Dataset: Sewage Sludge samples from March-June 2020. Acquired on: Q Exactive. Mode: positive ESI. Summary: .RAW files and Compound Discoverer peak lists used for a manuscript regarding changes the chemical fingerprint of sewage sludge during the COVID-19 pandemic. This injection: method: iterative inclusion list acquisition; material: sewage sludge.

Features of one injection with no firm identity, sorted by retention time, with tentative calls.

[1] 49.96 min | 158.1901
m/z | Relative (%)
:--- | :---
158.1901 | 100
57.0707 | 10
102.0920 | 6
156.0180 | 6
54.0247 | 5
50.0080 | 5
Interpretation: The ion is C10H24N+.

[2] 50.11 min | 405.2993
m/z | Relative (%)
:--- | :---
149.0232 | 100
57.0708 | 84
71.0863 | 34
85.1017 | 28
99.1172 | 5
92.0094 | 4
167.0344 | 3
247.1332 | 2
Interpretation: Ion C25H41O4+, likely [M+H]+ of C25H40O4; structure open. Class: Benzene and substituted derivatives. (p = 0.98).
Ranked candidates for C25H40O4 [M+H]+: 1-O-heptyl 2-O-(8-methylnonyl) benzene-1,2-dicarboxylate, CCCCCCCOC(=O)c1ccccc1C(=O)OCCCCCCCC(C)C 0.20; CC(C)CCCCCCCOC(=O)c1ccccc1C(=O)OCCCCC(C)C (in silico) 0.10; CC(C)CCCCCCOC(=O)c1ccccc1C(=O)OCCCCCC(C)C 0.05; CCCCCCCCCCOC(=O)c1ccccc1C(=O)OC(C(C)C)C(C)C 0.04; not listed 0.61
Fragment ions: 57.0708: C4H9+; 71.0863: C5H11+; 85.1017: C6H13+; 99.1172: C7H15+; 149.0232: C8H5O3+

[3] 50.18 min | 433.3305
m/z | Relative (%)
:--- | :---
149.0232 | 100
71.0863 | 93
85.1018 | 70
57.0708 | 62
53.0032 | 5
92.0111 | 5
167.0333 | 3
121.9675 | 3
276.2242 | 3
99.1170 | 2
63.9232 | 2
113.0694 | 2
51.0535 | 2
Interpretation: Ion C27H45O4+, likely [M+H]+ of C27H44O4; structure open. Class: Benzene and substituted derivatives. (p = 0.92).
Ranked candidates for C27H44O4 [M+H]+: CC(C)CCCCCCCOC(=O)c1ccccc1C(=O)OCCCCCCC(C)C 0.14; 2-O-decyl 1-O-nonyl benzene-1,2-dicarboxylate, CCCCCCCCCCOC(=O)c1ccccc1C(=O)OCCCCCCCCC 0.09; not listed 0.77
Fragment ions: 53.0032: C3HO+; 57.0708: C4H9+; 71.0863: C5H11+; 85.1018: C6H13+; 149.0232: C8H5O3+

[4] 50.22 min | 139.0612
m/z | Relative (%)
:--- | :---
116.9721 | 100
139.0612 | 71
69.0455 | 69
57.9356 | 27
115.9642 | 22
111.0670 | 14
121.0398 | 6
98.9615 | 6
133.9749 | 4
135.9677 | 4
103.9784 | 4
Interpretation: Losses from the precursor: CO to 111.0670. Fragments with one fitting formula: 111.0670 C4H7N4+.

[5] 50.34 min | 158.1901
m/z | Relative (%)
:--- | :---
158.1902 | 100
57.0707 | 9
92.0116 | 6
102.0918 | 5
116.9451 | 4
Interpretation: The ion is C10H24N+.

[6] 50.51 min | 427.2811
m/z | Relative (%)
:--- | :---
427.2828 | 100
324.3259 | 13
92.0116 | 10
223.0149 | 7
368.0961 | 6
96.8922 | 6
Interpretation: The ion is C25H40NaO4+. This ion alone may not settle the call.

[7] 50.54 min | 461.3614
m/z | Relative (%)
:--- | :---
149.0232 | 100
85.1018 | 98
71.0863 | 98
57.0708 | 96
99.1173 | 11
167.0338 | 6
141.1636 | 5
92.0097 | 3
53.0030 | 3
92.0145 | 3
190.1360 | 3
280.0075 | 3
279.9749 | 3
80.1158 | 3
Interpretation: [M+H]+ of C29H48O4; a weak lead is CC(C)CCCCCCCCOC(=O)c1ccccc1C(=O)OCCCCCCCC(C)C or something close to it. Class: Benzene and substituted derivatives. (p = 0.51).
Ranked candidates for C29H48O4 [M+H]+: CC(C)CCCCCCCCOC(=O)c1ccccc1C(=O)OCCCCCCCC(C)C 0.16; 1-O-decyl 2-O-undecyl benzene-1,2-dicarboxylate, CCCCCCCCCCCOC(=O)c1ccccc1C(=O)OCCCCCCCCCC 0.08; CC(C)CCCCCCCCCCOC(=O)c1ccccc1C(=O)OCCCCCC(C)C 0.05; 1-O-decyl 2-O-(9-methyldecyl) benzene-1,2-dicarboxylate, CCCCCCCCCCOC(=O)c1ccccc1C(=O)OCCCCCCCCC(C)C 0.04; 2-O-(8-methylnonyl) 1-O-undecyl benzene-1,2-dicarboxylate, CCCCCCCCCCCOC(=O)c1ccccc1C(=O)OCCCCCCCC(C)C 0.03; not listed 0.64
Fragment ions: 57.0708: C4H9+; 71.0863: C5H11+; 85.1018: C6H13+; 99.1173: C7H15+; 141.1636: C10H21+; 149.0232: C8H5O3+; 167.0338: C8H7O4+

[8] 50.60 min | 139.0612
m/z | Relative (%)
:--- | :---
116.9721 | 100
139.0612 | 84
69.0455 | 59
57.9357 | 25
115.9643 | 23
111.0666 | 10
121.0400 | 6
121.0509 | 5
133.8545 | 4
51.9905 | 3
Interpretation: Fragments with one fitting formula: 121.0509 C5H5N4+, 111.0666 C4H7N4+.

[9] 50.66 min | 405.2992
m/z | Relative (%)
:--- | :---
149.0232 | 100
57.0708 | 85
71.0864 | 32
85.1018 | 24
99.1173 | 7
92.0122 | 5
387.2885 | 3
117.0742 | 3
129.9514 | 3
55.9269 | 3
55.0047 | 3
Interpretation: Ion C25H41O4+, likely [M+H]+ of C25H40O4; structure open. Class: Benzene and substituted derivatives. (p = 0.98).
Ranked candidates for C25H40O4 [M+H]+: 1-O-heptyl 2-O-(8-methylnonyl) benzene-1,2-dicarboxylate, CCCCCCCOC(=O)c1ccccc1C(=O)OCCCCCCCC(C)C 0.20; CC(C)CCCCCCCOC(=O)c1ccccc1C(=O)OCCCCC(C)C (in silico) 0.10; CC(C)CCCCCCOC(=O)c1ccccc1C(=O)OCCCCCC(C)C 0.05; CCCCCCCCCCOC(=O)c1ccccc1C(=O)OC(C(C)C)C(C)C 0.04; not listed 0.61
Fragment ions: 57.0708: C4H9+; 71.0864: C5H11+; 85.1018: C6H13+; 99.1173: C7H15+; 149.0232: C8H5O3+

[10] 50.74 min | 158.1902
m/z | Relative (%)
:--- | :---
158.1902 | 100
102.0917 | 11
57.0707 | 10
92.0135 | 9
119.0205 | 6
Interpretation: The ion is C10H24N+.

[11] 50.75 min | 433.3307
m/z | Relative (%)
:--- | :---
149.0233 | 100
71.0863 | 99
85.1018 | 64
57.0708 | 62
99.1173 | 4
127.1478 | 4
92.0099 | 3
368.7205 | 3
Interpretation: Ion C27H45O4+, likely [M+H]+ of C27H44O4; structure open. Class: Benzene and substituted derivatives. (p = 0.92).
Ranked candidates for C27H44O4 [M+H]+: CC(C)CCCCCCCOC(=O)c1ccccc1C(=O)OCCCCCCC(C)C 0.14; 2-O-decyl 1-O-nonyl benzene-1,2-dicarboxylate, CCCCCCCCCCOC(=O)c1ccccc1C(=O)OCCCCCCCCC 0.09; not listed 0.77
Fragment ions: 57.0708: C4H9+; 71.0863: C5H11+; 85.1018: C6H13+; 99.1173: C7H15+; 149.0233: C8H5O3+

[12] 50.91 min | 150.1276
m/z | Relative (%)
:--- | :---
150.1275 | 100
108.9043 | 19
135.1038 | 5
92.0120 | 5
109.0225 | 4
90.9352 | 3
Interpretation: Ion formula probably C10H16N+.

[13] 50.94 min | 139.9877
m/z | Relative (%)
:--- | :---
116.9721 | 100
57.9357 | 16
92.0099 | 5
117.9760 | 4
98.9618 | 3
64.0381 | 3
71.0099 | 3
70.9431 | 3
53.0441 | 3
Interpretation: Likely inorganic or metal-containing ion. (p = 0.80)

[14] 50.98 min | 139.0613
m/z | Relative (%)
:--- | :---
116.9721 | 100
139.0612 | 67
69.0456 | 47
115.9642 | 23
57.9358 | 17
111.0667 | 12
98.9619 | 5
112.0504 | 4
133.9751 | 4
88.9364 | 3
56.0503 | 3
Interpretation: Losses from the precursor: CO to 111.0667. Fragments with one fitting formula: 111.0667 C4H7N4+.

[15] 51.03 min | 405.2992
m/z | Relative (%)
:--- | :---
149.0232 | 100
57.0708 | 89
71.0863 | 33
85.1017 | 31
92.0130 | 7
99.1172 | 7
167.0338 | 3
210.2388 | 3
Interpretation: Ion C25H41O4+, likely [M+H]+ of C25H40O4; structure open. Class: Benzene and substituted derivatives. (p = 0.98).
Ranked candidates for C25H40O4 [M+H]+: 1-O-heptyl 2-O-(8-methylnonyl) benzene-1,2-dicarboxylate, CCCCCCCOC(=O)c1ccccc1C(=O)OCCCCCCCC(C)C 0.20; CC(C)CCCCCCCOC(=O)c1ccccc1C(=O)OCCCCC(C)C (in silico) 0.10; CC(C)CCCCCCOC(=O)c1ccccc1C(=O)OCCCCCC(C)C 0.05; CCCCCCCCCCOC(=O)c1ccccc1C(=O)OC(C(C)C)C(C)C 0.04; not listed 0.61
Fragment ions: 57.0708: C4H9+; 71.0863: C5H11+; 85.1017: C6H13+; 99.1172: C7H15+; 149.0232: C8H5O3+

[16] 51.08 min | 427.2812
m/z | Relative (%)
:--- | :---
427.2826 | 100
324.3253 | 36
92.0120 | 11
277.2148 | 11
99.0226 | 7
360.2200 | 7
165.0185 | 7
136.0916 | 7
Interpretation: The ion is C25H40NaO4+. This ion alone may not settle the call.

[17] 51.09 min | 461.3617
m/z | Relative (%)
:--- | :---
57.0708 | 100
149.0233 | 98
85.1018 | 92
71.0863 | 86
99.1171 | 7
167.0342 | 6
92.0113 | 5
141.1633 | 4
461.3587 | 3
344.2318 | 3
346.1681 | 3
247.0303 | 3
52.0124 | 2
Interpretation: [M+H]+ of C29H48O4; a weak lead is CC(C)CCCCCCCCOC(=O)c1ccccc1C(=O)OCCCCCCCC(C)C or something close to it. Class: Benzene and substituted derivatives. (p = 0.51).
Ranked candidates for C29H48O4 [M+H]+: CC(C)CCCCCCCCOC(=O)c1ccccc1C(=O)OCCCCCCCC(C)C 0.16; 1-O-decyl 2-O-undecyl benzene-1,2-dicarboxylate, CCCCCCCCCCCOC(=O)c1ccccc1C(=O)OCCCCCCCCCC 0.08; CC(C)CCCCCCCCCCOC(=O)c1ccccc1C(=O)OCCCCCC(C)C 0.05; 1-O-decyl 2-O-(9-methyldecyl) benzene-1,2-dicarboxylate, CCCCCCCCCCOC(=O)c1ccccc1C(=O)OCCCCCCCCC(C)C 0.04; 2-O-(8-methylnonyl) 1-O-undecyl benzene-1,2-dicarboxylate, CCCCCCCCCCCOC(=O)c1ccccc1C(=O)OCCCCCCCC(C)C 0.03; not listed 0.64
Fragment ions: 57.0708: C4H9+; 71.0863: C5H11+; 85.1018: C6H13+; 99.1171: C7H15+; 149.0233: C8H5O3+; 167.0342: C8H7O4+; 461.3587: C29H49O4+ (precursor)

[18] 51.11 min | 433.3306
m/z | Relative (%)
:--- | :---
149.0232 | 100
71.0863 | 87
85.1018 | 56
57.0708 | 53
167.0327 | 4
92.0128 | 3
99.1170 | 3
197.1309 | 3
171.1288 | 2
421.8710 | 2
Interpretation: Ion C27H45O4+, likely [M+H]+ of C27H44O4; structure open. Class: Benzene and substituted derivatives. (p = 0.92).
Ranked candidates for C27H44O4 [M+H]+: CC(C)CCCCCCCOC(=O)c1ccccc1C(=O)OCCCCCCC(C)C 0.14; 2-O-decyl 1-O-nonyl benzene-1,2-dicarboxylate, CCCCCCCCCCOC(=O)c1ccccc1C(=O)OCCCCCCCCC 0.09; not listed 0.77
Fragment ions: 57.0708: C4H9+; 71.0863: C5H11+; 85.1018: C6H13+; 149.0232: C8H5O3+

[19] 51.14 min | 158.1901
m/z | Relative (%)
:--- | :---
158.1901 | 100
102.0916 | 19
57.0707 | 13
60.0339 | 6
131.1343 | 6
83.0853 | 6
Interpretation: The ion is C10H24N+.

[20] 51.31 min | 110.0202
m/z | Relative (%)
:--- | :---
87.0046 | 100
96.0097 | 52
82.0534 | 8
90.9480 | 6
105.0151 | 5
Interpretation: Reads as magnesium adduct ion (MgC2H4N3O+). (p = 0.92)

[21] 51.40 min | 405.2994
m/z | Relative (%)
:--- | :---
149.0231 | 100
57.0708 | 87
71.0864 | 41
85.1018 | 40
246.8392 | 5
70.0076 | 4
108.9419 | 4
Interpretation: Ion C25H41O4+, likely [M+H]+ of C25H40O4; structure open. Class: Benzene and substituted derivatives. (p = 0.98).
Ranked candidates for C25H40O4 [M+H]+: 1-O-heptyl 2-O-(8-methylnonyl) benzene-1,2-dicarboxylate, CCCCCCCOC(=O)c1ccccc1C(=O)OCCCCCCCC(C)C 0.20; CC(C)CCCCCCCOC(=O)c1ccccc1C(=O)OCCCCC(C)C (in silico) 0.10; CC(C)CCCCCCOC(=O)c1ccccc1C(=O)OCCCCCC(C)C 0.05; CCCCCCCCCCOC(=O)c1ccccc1C(=O)OC(C(C)C)C(C)C 0.04; not listed 0.61
Fragment ions: 57.0708: C4H9+; 71.0864: C5H11+; 85.1018: C6H13+; 149.0231: C8H5O3+

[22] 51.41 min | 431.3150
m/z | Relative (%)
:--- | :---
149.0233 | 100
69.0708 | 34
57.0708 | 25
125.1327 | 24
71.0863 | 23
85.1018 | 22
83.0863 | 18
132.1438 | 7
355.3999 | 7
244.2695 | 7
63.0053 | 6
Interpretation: Ion C27H43O4+, likely [M+H]+ of C27H42O4; structure open. Class: Benzene and substituted derivatives. (p = 0.85).
Ranked candidates for C27H42O4 [M+H]+: CCCCCC=CCCOC(=O)c1ccccc1C(=O)OCCCCCCCCCC (in silico) 0.15; 2-O-pent-4-enyl 1-O-tetradecyl benzene-1,2-dicarboxylate, C=CCCCOC(=O)c1ccccc1C(=O)OCCCCCCCCCCCCCC 0.05; C=C(C)CCOC(=O)c1ccccc1C(=O)OCCCCCCCCCCCCCC 0.05; not listed 0.75
Fragment ions: 57.0708: C4H9+; 69.0708: C5H9+; 71.0863: C5H11+; 83.0863: C6H11+; 85.1018: C6H13+; 125.1327: C9H17+; 149.0233: C8H5O3+

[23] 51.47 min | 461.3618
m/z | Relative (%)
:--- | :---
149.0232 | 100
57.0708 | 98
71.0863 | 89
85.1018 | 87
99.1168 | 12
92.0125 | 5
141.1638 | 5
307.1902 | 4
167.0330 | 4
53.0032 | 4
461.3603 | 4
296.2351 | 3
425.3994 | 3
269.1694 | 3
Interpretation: [M+H]+ of C29H48O4; a weak lead is CC(C)CCCCCCCCOC(=O)c1ccccc1C(=O)OCCCCCCCC(C)C or something close to it. Class: Benzene and substituted derivatives. (p = 0.51).
Ranked candidates for C29H48O4 [M+H]+: CC(C)CCCCCCCCOC(=O)c1ccccc1C(=O)OCCCCCCCC(C)C 0.16; 1-O-decyl 2-O-undecyl benzene-1,2-dicarboxylate, CCCCCCCCCCCOC(=O)c1ccccc1C(=O)OCCCCCCCCCC 0.08; CC(C)CCCCCCCCCCOC(=O)c1ccccc1C(=O)OCCCCCC(C)C 0.05; 1-O-decyl 2-O-(9-methyldecyl) benzene-1,2-dicarboxylate, CCCCCCCCCCOC(=O)c1ccccc1C(=O)OCCCCCCCCC(C)C 0.04; 2-O-(8-methylnonyl) 1-O-undecyl benzene-1,2-dicarboxylate, CCCCCCCCCCCOC(=O)c1ccccc1C(=O)OCCCCCCCC(C)C 0.03; not listed 0.64
Fragment ions: 53.0032: C3HO+; 57.0708: C4H9+; 71.0863: C5H11+; 85.1018: C6H13+; 99.1168: C7H15+; 141.1638: C10H21+; 149.0232: C8H5O3+; 461.3603: C29H49O4+ (precursor)

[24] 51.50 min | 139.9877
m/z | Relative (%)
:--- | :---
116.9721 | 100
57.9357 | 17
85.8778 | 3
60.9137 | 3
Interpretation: Likely inorganic or metal-containing ion. (p = 0.65)

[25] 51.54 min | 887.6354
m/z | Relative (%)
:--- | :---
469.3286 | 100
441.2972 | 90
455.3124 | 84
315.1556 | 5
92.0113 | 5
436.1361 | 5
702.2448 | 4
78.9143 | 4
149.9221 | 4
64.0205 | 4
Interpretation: Ion formula probably C54H88NaO8+. This ion alone may not settle the call.

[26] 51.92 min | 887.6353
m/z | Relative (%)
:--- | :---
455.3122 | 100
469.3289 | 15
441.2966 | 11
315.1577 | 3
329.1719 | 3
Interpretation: Ion formula probably C54H88NaO8+.

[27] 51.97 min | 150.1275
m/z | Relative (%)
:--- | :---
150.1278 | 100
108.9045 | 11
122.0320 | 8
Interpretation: The ion is C10H16N+. This scan alone may not settle the call.

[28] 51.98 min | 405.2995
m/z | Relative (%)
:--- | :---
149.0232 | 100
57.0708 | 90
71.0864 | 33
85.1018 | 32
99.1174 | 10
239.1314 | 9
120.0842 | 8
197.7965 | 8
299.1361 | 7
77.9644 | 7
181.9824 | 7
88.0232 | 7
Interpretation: Ion C25H41O4+, likely [M+H]+ of C25H40O4; structure open. Class: Benzene and substituted derivatives. (p = 0.96).
Ranked candidates for C25H40O4 [M+H]+: 1-O-heptyl 2-O-(8-methylnonyl) benzene-1,2-dicarboxylate, CCCCCCCOC(=O)c1ccccc1C(=O)OCCCCCCCC(C)C 0.20; CC(C)CCCCCCCOC(=O)c1ccccc1C(=O)OCCCCC(C)C (in silico) 0.10; CC(C)CCCCCCOC(=O)c1ccccc1C(=O)OCCCCCC(C)C 0.05; CCCCCCCCCCOC(=O)c1ccccc1C(=O)OC(C(C)C)C(C)C 0.04; not listed 0.61
Fragment ions: 57.0708: C4H9+; 71.0864: C5H11+; 85.1018: C6H13+; 99.1174: C7H15+; 149.0232: C8H5O3+

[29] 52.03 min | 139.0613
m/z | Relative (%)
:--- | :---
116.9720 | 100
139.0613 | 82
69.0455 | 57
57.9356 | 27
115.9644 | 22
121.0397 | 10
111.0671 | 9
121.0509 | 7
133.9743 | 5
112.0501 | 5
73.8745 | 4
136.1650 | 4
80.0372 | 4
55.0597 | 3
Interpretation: Fragments with one fitting formula: 121.0509 C5H5N4+, 111.0671 C4H7N4+.
